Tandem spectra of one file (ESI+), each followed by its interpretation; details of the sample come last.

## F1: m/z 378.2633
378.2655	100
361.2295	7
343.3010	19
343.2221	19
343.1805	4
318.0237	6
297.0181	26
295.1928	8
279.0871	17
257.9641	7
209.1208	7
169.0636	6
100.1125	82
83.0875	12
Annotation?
Tentative composition C22H36NO4+. RT = 4.3 min

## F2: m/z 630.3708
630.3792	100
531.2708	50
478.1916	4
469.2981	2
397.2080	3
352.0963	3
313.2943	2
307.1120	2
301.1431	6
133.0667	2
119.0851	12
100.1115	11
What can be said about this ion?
By mass alone: 119.0851 C9H11+, 100.1115 C6H14N+. RT = 2.9 min

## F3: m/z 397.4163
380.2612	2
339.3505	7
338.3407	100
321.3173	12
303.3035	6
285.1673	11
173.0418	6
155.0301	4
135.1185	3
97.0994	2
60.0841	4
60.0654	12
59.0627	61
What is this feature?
C25H53N2O+; most likely C25H53N2O as [M]+. No structure assigned. RT = 4.5 min.
Peak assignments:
- 338.3407 = C22H44NO+ (C3H9N lost)
Candidates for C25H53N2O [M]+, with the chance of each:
- CCCCCCCCCCCCCCCCCCC(=O)NCCC[N+](C)(C)C (in silico) (0.10)
- CC(C)CCCC(C)CCCC(C)CCCC(C)CC(=O)NCC[N+](C)(C)C (0.03)
- other (0.87)

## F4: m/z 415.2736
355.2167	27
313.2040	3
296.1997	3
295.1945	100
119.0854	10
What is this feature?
Tentative formulas, best first: C28H35N2O+ (score 0.65, explains 88%); C20H39N4O3S+ (score 0.13, explains 100%). The first would be C28H34N2O as [M+H]+. Assuming C28H35N2O+: peaks explained: 355.2167 C25H27N2+, 119.0854 C9H11+. RT = 2.3 min

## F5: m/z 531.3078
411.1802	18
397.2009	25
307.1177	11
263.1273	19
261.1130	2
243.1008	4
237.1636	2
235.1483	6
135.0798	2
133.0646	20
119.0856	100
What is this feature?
By mass alone: 119.0856 C9H11+. Tentative formulas, best first: C29H43N2O7+ (score 0.20, explains 89%). RT = 2.8 min

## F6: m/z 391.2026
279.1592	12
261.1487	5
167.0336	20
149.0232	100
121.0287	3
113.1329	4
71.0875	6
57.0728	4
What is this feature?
Tentative formulas, best first: C22H32O4P+ (score 0.27, explains 84%); C21H28FN2O4+ (score 0.21, explains 84%). RT = 4.1 min

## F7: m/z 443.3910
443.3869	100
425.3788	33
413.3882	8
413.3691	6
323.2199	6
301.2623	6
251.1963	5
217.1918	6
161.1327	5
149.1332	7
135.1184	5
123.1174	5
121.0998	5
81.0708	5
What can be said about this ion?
Composition C30H51O2+; not identified further. This scan alone may not settle the call. RT = 4.0 min

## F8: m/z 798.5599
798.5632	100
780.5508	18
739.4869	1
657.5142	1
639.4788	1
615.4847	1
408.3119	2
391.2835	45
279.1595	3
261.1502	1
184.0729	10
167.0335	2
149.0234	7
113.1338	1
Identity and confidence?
C44H81NO9P+; most likely C44H80NO9P as [M+H]+. No structure assigned. Class: Glycerophospholipids. RT = 4.4 min.
Peak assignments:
- 798.5632 = C44H81NO9P+ precursor
- 780.5508 = C44H79NO8P+ (H2O lost)
- 408.3119 = C24H42NO4+
- 391.2835 = C24H39O4+
- 279.1595 = C16H23O4+
- 184.0729 = C5H15NO4P+
- 167.0335 = C8H7O4+
- 149.0234 = C8H5O3+

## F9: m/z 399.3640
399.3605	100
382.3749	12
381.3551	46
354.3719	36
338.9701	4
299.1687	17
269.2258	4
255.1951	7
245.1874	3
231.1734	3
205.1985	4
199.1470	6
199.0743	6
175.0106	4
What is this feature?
Composition C28H47O+; not identified further. This scan alone may not settle the call. RT = 5.0 min

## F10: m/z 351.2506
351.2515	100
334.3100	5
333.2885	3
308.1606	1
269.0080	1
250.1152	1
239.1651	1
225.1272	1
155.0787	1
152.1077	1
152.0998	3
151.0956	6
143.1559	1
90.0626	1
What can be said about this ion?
Tentative composition C19H36NaO4+. This ion alone may not settle the call. RT = 2.1 min

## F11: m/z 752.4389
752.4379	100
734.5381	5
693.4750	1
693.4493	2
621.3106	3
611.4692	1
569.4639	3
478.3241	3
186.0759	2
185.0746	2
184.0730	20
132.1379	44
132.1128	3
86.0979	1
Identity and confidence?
By mass alone: 132.1379 C7H18NO+, 132.1128 C5H14N3O+. RT = 4.8 min

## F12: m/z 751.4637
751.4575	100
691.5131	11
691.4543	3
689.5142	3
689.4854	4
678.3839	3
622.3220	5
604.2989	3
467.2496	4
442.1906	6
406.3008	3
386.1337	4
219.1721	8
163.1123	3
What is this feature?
By mass alone: 163.1123 C11H15O+. RT = 3.2 min

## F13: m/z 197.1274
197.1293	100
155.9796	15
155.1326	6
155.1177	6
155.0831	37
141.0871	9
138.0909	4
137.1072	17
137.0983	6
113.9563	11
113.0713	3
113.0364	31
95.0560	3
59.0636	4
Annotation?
Tentative composition C10H17N2O2+. This scan alone may not settle the call. RT = 3.1 min

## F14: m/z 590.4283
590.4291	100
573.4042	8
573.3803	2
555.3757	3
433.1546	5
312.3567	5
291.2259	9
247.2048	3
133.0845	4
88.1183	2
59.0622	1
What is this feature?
Tentative composition C31H60NO9+. RT = 4.6 min

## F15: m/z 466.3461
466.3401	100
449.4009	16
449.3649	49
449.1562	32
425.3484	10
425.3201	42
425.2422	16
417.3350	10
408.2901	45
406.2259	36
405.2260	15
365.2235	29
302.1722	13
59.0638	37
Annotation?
Unassigned. RT = 3.4 min

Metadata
Study design: Huh-7 (HuH-7 Lok) hepatoma cells with stable overexpression or shRNA knockdown of NAFLD-associated genes (GCKR, PPP1R3B, TM6SF2) were lipid-starved and loaded with oleic acid. Untargeted lipidomics compares each modified line with its vector or non-targeting control.
Method: positive mode QTOF lipidomics
Run type: pooled QC
Data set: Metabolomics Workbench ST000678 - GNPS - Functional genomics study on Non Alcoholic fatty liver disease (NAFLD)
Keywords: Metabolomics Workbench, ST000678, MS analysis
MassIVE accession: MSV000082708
